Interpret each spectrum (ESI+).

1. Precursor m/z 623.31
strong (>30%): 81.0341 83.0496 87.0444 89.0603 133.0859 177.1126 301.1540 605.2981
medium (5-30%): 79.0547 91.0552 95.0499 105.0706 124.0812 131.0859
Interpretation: Low-mass fragments fit 131.0859 C10H11+, 105.0706 C8H9+, 89.0603 C4H9O2+, 87.0444 C4H7O2+, 83.0496 C5H7O+, 81.0341 C5H5O+, 79.0547 C6H7+. No confident formula. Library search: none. Eluted at 272 s.

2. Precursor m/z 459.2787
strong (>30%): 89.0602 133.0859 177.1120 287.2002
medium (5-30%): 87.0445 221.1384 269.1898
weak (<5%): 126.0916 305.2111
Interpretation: Low-mass fragments fit 89.0602 C4H9O2+, 87.0445 C4H7O2+. No confident formula. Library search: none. Eluted at 272 s.

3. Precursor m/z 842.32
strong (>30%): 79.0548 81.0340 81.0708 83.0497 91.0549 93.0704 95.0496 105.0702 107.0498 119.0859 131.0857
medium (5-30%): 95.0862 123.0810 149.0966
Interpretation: Low-mass fragments fit 149.0966 C10H13O+, 131.0857 C10H11+, 123.0810 C8H11O+, 119.0859 C9H11+, 107.0498 C7H7O+, 105.0702 C8H9+, 95.0862 C7H11+, 95.0496 C6H7O+, 93.0704 C7H9+, 91.0549 C7H7+, 83.0497 C5H7O+, 81.0340 C5H5O+, 79.0548 C6H7+. No confident formula. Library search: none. Eluted at 274 s.

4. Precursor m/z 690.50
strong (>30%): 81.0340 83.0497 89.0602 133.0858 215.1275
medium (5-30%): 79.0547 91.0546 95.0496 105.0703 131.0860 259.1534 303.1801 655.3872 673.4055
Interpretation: Low-mass fragments fit 131.0860 C10H11+, 105.0703 C8H9+, 95.0496 C6H7O+, 91.0546 C7H7+, 89.0602 C4H9O2+, 83.0497 C5H7O+, 81.0340 C5H5O+, 79.0547 C6H7+. No confident formula. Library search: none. Eluted at 275 s.

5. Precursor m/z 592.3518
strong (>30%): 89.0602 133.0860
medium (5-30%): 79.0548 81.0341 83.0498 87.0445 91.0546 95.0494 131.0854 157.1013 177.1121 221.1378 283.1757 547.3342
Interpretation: Low-mass fragments fit 157.1013 C12H13+, 131.0854 C10H11+, 95.0494 C6H7O+, 91.0546 C7H7+, 89.0602 C4H9O2+, 87.0445 C4H7O2+, 83.0498 C5H7O+, 81.0341 C5H5O+, 79.0548 C6H7+. No confident formula. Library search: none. Eluted at 275 s.

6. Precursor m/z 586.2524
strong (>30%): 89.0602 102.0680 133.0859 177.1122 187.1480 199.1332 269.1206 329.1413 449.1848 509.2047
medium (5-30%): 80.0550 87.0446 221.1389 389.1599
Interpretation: Low-mass fragments fit 89.0602 C4H9O2+, 87.0446 C4H7O2+. No confident formula. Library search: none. Eluted at 276 s.

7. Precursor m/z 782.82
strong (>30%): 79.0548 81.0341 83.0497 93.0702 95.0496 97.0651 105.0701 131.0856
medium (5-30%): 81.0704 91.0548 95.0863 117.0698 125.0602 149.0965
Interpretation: Low-mass fragments fit 149.0965 C10H13O+, 131.0856 C10H11+, 125.0602 C7H9O2+, 117.0698 C9H9+, 105.0701 C8H9+, 97.0651 C6H9O+, 95.0496 C6H7O+, 93.0702 C7H9+, 91.0548 C7H7+, 83.0497 C5H7O+, 81.0704 C6H9+, 81.0341 C5H5O+, 79.0548 C6H7+. No confident formula. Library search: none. Eluted at 277 s.

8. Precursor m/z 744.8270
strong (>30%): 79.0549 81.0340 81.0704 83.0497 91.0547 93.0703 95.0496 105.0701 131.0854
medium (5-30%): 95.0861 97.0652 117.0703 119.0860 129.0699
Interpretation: Low-mass fragments fit 131.0854 C10H11+, 129.0699 C10H9+, 119.0860 C9H11+, 117.0703 C9H9+, 105.0701 C8H9+, 97.0652 C6H9O+, 95.0861 C7H11+, 95.0496 C6H7O+, 93.0703 C7H9+, 91.0547 C7H7+, 83.0497 C5H7O+, 81.0704 C6H9+, 81.0340 C5H5O+, 79.0549 C6H7+. No confident formula. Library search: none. Eluted at 281 s.

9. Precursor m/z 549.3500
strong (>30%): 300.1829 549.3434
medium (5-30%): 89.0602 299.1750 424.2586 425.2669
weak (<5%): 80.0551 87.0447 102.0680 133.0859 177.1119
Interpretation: Low-mass fragments fit 89.0602 C4H9O2+. No confident formula. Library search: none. Eluted at 282 s.

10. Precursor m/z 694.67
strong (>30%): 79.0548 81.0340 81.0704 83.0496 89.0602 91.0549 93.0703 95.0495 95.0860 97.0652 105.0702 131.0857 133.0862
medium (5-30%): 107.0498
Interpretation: Low-mass fragments fit 131.0857 C10H11+, 107.0498 C7H7O+, 105.0702 C8H9+, 97.0652 C6H9O+, 95.0860 C7H11+, 95.0495 C6H7O+, 93.0703 C7H9+, 91.0549 C7H7+, 89.0602 C4H9O2+, 83.0496 C5H7O+, 81.0704 C6H9+, 81.0340 C5H5O+, 79.0548 C6H7+. No confident formula. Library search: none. Eluted at 283 s.

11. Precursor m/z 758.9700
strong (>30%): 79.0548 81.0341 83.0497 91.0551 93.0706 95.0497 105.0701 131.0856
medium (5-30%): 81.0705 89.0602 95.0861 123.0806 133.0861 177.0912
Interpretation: Low-mass fragments fit 131.0856 C10H11+, 123.0806 C8H11O+, 105.0701 C8H9+, 95.0861 C7H11+, 95.0497 C6H7O+, 93.0706 C7H9+, 89.0602 C4H9O2+, 83.0497 C5H7O+, 81.0705 C6H9+, 81.0341 C5H5O+, 79.0548 C6H7+. No confident formula. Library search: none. Eluted at 284 s.

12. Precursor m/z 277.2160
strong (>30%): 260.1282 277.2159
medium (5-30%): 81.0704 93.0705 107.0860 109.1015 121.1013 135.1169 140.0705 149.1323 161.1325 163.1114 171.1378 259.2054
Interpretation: Low-mass fragments fit 161.1325 C12H17+, 149.1323 C11H17+, 135.1169 C10H15+, 121.1013 C9H13+, 109.1015 C8H13+, 107.0860 C8H11+, 93.0705 C7H9+, 81.0704 C6H9+. No confident formula. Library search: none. Eluted at 286 s.

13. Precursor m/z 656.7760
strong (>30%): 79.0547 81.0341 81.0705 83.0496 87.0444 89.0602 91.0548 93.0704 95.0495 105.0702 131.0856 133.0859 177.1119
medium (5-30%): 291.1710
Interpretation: Low-mass fragments fit 131.0856 C10H11+, 105.0702 C8H9+, 95.0495 C6H7O+, 93.0704 C7H9+, 91.0548 C7H7+, 89.0602 C4H9O2+, 87.0444 C4H7O2+, 83.0496 C5H7O+, 81.0705 C6H9+, 81.0341 C5H5O+, 79.0547 C6H7+. No confident formula. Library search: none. Eluted at 288 s.

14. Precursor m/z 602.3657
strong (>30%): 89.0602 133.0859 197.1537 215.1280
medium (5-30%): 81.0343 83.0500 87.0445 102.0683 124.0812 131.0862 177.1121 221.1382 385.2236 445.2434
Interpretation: Low-mass fragments fit 131.0862 C10H11+, 89.0602 C4H9O2+, 87.0445 C4H7O2+. No confident formula. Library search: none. Eluted at 289 s.

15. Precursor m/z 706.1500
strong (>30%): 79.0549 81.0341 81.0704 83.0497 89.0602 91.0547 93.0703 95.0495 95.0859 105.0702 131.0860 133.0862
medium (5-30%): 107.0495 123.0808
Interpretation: Low-mass fragments fit 131.0860 C10H11+, 123.0808 C8H11O+, 107.0495 C7H7O+, 105.0702 C8H9+, 95.0859 C7H11+, 95.0495 C6H7O+, 93.0703 C7H9+, 91.0547 C7H7+, 89.0602 C4H9O2+, 83.0497 C5H7O+, 81.0704 C6H9+, 81.0341 C5H5O+, 79.0549 C6H7+. No confident formula. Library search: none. Eluted at 289 s.

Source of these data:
Organism or sample type: Homo sapiens
Mass spectrometer: Q Exactive
Method: Q Exactive
Material: feces
Project: AMG SeedGrant
Tags: fecal, American gut, uk gut
